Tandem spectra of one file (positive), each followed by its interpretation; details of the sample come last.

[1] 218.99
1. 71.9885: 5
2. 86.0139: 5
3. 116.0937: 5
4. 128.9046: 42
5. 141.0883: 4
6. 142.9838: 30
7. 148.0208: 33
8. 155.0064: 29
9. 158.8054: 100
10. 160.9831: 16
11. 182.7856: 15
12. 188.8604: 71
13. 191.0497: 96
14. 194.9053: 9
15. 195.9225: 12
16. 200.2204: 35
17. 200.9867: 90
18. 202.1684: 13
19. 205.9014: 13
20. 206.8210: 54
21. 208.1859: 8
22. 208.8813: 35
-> Likely inorganic or metal-containing ion. (p = 0.65). Retention 91 s.

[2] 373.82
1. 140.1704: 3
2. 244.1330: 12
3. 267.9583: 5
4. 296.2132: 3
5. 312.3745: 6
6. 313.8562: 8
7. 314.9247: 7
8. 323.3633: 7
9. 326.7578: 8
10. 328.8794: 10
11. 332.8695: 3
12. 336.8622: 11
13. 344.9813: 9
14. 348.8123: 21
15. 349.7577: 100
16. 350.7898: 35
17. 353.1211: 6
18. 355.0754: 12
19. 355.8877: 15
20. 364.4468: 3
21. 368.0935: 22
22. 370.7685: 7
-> Likely inorganic or metal-containing ion. (p = 0.65). Retention 98 s.

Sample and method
Organism or sample type: Hyalidium penicilliforme
MS platform: LTQ Advantage Max spectrometer
Method: LTQ Advantage Max
Study: Cyanobacteria, Hyalidium penicilliforme
Accession: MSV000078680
